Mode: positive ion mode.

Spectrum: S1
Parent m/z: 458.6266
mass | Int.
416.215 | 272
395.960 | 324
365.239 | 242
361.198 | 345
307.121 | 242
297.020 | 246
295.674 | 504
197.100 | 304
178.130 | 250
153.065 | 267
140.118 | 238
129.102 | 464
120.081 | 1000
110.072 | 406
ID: Low-mass fragments fit 140.118 C7H14N3+, 120.081 C8H10N+. Commonly read as 120.081 (phenylalanine immonium), though other structures fit. The spectrum may be mixed. Elutes at 7.3 min. Energy setting: 15.

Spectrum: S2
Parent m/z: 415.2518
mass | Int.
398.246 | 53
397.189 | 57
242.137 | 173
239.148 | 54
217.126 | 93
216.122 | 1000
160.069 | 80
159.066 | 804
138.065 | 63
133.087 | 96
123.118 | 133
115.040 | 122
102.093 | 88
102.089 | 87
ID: Best ion formula, uncertain: C18H39O10+. This ion alone may not settle the call. Elutes at 7.5 min. Energy setting: 15.

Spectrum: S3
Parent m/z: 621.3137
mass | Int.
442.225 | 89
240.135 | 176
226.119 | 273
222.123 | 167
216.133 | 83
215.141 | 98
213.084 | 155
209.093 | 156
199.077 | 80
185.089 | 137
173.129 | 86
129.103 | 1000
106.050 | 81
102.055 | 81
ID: Low-mass fragments fit 129.103 C6H13N2O+, 106.050 C3H8NO3+, 102.055 C4H8NO2+. The spectrum may be mixed. Elutes at 7.7 min. Energy setting: 15.

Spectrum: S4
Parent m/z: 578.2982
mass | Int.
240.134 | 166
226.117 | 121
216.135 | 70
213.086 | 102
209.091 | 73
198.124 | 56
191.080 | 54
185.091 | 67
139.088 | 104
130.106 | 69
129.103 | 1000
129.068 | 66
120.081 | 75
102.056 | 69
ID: Low-mass fragments fit 129.103 C6H13N2O+, 120.081 C8H10N+, 102.056 C4H8NO2+. The spectrum may be mixed. Elutes at 7.7 min. Energy setting: 15.

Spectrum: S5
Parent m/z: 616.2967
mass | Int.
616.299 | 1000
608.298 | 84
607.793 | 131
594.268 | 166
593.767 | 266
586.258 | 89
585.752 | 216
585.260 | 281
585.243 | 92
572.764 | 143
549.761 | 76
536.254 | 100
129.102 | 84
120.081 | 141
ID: Mass differences fit CH5N to 585.260. Low-mass fragments fit 120.081 C8H10N+. Commonly read as 120.081 (phenylalanine immonium), though other structures fit. The spectrum may be mixed. Elutes at 7.3 min. Energy setting: 15.

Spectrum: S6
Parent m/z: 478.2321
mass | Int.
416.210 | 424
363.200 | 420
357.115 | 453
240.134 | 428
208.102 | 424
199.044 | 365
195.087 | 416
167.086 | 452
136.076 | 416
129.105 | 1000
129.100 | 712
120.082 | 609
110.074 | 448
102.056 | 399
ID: Low-mass fragments fit 102.056 C4H8NO2+. The spectrum may be mixed. Elutes at 7.5 min. Energy setting: 15.

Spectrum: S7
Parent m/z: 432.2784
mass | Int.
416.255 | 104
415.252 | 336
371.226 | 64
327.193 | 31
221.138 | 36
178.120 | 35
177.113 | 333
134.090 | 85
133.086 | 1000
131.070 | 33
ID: Likely Nonaethylene glycol, OCCOCCOCCOCCOCCOCCOCCOCCOCCO (C18H38O10, [M+NH4]+). Elutes at 7.5 min. Energy setting: 15.
Fragment ions: 133.086 C6H13O3+; 177.113 C8H17O4+; 371.226 C16H35O9+ loss of C2H7NO; 415.252 C18H39O10+ loss of NH3
Ranked candidates for C18H38O10 [M+NH4]+: Nonaethylene glycol, OCCOCCOCCOCCOCCOCCOCCOCCOCCO: 0.88; something else: 0.12

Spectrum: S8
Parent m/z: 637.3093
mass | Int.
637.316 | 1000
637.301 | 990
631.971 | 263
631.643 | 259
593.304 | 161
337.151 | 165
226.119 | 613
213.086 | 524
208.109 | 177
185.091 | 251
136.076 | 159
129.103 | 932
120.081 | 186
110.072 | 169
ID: Low-mass fragments fit 120.081 C8H10N+. Commonly read as 120.081 (phenylalanine immonium), though other structures fit. The spectrum may be mixed. Elutes at 7.6 min. Energy setting: 15.

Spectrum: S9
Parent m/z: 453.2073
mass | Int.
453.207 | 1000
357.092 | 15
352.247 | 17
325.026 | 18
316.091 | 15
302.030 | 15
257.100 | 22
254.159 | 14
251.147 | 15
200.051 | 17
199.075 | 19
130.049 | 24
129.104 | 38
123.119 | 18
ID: Ion formula C18H38KO10+; adduct and structure open. This ion alone may not settle the call. Elutes at 7.5 min. Energy setting: 15.

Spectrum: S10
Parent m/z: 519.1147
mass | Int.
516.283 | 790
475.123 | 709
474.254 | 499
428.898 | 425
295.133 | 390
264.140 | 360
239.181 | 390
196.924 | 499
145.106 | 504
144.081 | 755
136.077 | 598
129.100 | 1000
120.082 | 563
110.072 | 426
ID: Likely iron adduct ion: FeC18H29N3O11+. This scan alone may not settle the call. The spectrum may be mixed. Elutes at 7.5 min. Energy setting: 15.

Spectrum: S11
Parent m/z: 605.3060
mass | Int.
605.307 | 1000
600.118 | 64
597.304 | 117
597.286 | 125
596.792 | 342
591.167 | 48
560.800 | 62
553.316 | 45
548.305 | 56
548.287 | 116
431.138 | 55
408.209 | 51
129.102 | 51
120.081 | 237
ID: Low-mass fragments fit 129.102 C6H13N2O+, 120.081 C8H10N+. Commonly read as 120.081 (phenylalanine immonium), though other structures fit. The spectrum may be mixed. Elutes at 7.2 min. Energy setting: 15.

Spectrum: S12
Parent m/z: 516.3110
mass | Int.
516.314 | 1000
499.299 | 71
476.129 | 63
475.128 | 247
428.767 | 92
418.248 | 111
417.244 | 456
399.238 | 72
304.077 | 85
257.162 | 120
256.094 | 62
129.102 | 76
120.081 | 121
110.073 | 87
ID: Ion C22H42N7O7+, likely [M+H]+ of C22H41N7O7; structure open. This scan alone may not settle the call. The spectrum may be mixed. Elutes at 7.4 min. Energy setting: 15.
Fragment ions: 120.081 C8H10N+; 129.102 C6H13N2O+; 304.077 C8H12N6O7+•; 417.244 C17H33N6O6+ loss of C5H9NO; 516.314 precursor

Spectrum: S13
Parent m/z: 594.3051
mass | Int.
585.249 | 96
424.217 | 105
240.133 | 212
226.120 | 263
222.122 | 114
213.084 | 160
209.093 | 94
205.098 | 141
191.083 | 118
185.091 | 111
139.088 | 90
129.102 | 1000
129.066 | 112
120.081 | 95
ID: Low-mass fragments fit 129.102 C6H13N2O+, 129.066 C5H9N2O2+, 120.081 C8H10N+. The spectrum may be mixed. Elutes at 7.7 min. Energy setting: 15.

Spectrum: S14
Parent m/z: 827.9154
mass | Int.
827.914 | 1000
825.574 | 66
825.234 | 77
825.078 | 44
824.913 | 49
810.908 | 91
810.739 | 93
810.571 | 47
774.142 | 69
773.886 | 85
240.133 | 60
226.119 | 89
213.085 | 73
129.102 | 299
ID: Unassigned. The spectrum may be mixed. Elutes at 7.7 min. Energy setting: 15.

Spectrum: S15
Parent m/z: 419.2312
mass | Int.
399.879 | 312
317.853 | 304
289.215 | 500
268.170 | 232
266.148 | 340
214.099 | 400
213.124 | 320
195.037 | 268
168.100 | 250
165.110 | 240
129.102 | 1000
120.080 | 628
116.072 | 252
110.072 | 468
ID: Not annotated. The spectrum may be mixed. Elutes at 7.3 min. Energy setting: 15.

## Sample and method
Acquired on: Waters SYNAPT G2-S
